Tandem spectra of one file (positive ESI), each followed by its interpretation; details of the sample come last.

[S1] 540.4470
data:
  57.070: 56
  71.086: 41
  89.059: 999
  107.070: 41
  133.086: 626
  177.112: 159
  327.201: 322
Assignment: [M+NH4]+ of C28H58O8; a weak lead is CCCCCCCCCCCCCCOCCOCCOCCOCCOCCOCCOCCO or something close to it. Class: Organooxygen compounds. (p = 0.59). Elutes at 11.7 min.
Fragment ions: 57.070 C4H9+; 71.086 C5H11+; 107.070 C4H11O3+; 327.201 C14H31O8+
Candidates for C28H58O8 [M+NH4]+, with the chance of each: CCCCCCCCCCCCCCOCCOCCOCCOCCOCCOCCOCCO (59%); not listed (41%)

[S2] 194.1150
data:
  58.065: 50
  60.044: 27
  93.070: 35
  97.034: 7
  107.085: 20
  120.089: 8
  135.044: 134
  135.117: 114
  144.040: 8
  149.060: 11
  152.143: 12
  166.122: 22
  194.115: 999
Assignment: Composition C9H17NNaO2+; not identified further. Another ion of the same compound would help confirm this. Elutes at 11.7 min.

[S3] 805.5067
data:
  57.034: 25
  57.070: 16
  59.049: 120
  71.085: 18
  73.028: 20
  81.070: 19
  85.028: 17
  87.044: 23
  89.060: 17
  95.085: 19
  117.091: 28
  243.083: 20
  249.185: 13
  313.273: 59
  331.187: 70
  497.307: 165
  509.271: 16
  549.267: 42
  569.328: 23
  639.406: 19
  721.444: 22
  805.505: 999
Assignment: Ion C43H74NaO12+, likely [M+Na]+ of C43H74O12; structure open. This scan alone may not settle the call. (p = 0.79). Elutes at 11.7 min.
Fragment ions: 57.034 C3H5O+; 57.070 C4H9+; 59.049 C3H7O+; 71.085 C5H11+; 73.028 C3H5O2+; 81.070 C6H9+; 85.028 C4H5O2+; 87.044 C4H7O2+; 95.085 C7H11+; 117.091 C6H13O2+; 243.083 C9H16NaO6+; 249.185 C16H25O2+; 313.273 C19H37O3+; 331.187 C18H28NaO4+; 497.307 C25H46NaO8+; 509.271 C25H42NaO9+; 549.267 C27H42NaO10+; 569.328 C28H50NaO10+; 639.406 C33H60NaO10+; 805.505 C43H74NaO12+ precursor

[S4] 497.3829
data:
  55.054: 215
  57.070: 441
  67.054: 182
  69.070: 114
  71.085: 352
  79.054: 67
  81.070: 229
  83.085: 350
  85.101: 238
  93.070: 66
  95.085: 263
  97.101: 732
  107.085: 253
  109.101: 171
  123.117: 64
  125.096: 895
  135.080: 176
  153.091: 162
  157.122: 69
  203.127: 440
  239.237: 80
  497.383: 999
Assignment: Tentative composition C29H53O6+. (p = 0.80). Elutes at 11.7 min.
Fragment ions: 55.054 C4H7+; 57.070 C4H9+; 67.054 C5H7+; 69.070 C5H9+; 71.085 C5H11+; 79.054 C6H7+; 81.070 C6H9+; 83.085 C6H11+; 85.101 C6H13+; 93.070 C7H9+; 95.085 C7H11+; 97.101 C7H13+; 107.085 C8H11+; 109.101 C8H13+; 123.117 C9H15+; 125.096 C8H13O+; 135.080 C9H11O+; 153.091 C9H13O2+; 157.122 C9H17O2+; 203.127 C10H19O4+; 239.237 C16H31O+; 497.383 C29H53O6+ precursor

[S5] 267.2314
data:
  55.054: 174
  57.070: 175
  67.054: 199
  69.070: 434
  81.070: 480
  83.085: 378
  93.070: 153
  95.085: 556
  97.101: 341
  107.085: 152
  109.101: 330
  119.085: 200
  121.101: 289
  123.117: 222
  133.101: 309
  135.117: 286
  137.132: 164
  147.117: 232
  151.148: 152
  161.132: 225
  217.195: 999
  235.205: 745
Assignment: Composition C17H31O2+; not identified further. (p = 1.00). Elutes at 11.8 min.
Fragment ions: 55.054 C4H7+; 57.070 C4H9+; 67.054 C5H7+; 69.070 C5H9+; 81.070 C6H9+; 83.085 C6H11+; 93.070 C7H9+; 95.085 C7H11+; 97.101 C7H13+; 107.085 C8H11+; 109.101 C8H13+; 119.085 C9H11+; 121.101 C9H13+; 123.117 C9H15+; 133.101 C10H13+; 135.117 C10H15+; 137.132 C10H17+; 151.148 C11H19+; 217.195 C16H25+; 235.205 C16H27O+

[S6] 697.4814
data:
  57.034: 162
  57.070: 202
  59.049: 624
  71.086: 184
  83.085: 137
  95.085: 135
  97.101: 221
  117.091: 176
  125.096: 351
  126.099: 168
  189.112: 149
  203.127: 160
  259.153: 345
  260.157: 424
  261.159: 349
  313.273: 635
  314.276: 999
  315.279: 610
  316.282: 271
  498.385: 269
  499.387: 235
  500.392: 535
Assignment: By mass alone: 125.096 C8H13O+, 117.091 C6H13O2+, 97.101 C7H13+, 95.085 C7H11+, 83.085 C6H11+, 71.086 C5H11+, 59.049 C3H7O+, 57.070 C4H9+, 57.034 C3H5O+. Elutes at 11.8 min.

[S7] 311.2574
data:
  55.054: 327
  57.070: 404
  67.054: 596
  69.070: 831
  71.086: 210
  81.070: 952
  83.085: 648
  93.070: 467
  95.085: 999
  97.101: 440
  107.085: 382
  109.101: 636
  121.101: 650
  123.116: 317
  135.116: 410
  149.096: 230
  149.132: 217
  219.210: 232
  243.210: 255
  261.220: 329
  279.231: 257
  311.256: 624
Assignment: A weak lead: MG 16:1, C19H36O4, [M+H-H2O]+. (p = 0.51). Elutes at 11.8 min.
Fragment ions: 55.054 C4H7+; 57.070 C4H9+; 67.054 C5H7+; 69.070 C5H9+; 71.086 C5H11+; 81.070 C6H9+; 83.085 C6H11+; 93.070 C7H9+; 95.085 C7H11+; 97.101 C7H13+; 107.085 C8H11+; 109.101 C8H13+; 121.101 C9H13+; 123.116 C9H15+; 135.116 C10H15+; 149.096 C10H13O+; 149.132 C11H17+; 219.210 C16H27+; 243.210 C18H27+; 261.220 C18H29O+; 279.231 C18H31O2+; 311.256 C19H35O3+ precursor

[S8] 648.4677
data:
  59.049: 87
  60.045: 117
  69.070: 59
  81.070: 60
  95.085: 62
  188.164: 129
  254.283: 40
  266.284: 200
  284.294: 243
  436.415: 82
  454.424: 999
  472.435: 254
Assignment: Tentative composition C34H66NO10+. The call may need more than this one scan. (p = 0.58). Elutes at 11.8 min.
Fragment ions: 59.049 C3H7O+; 69.070 C5H9+; 81.070 C6H9+; 95.085 C7H11+; 188.164 C10H22NO2+; 254.283 C17H36N+; 266.284 C18H36N+; 284.294 C18H38NO+; 436.415 C28H54NO2+; 454.424 C28H56NO3+; 472.435 C28H58NO4+

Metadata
Source given for the study: environmental samples
This injection: material: algae extract; method: laboratory 16; extract: PPL solid-phase extraction
Study: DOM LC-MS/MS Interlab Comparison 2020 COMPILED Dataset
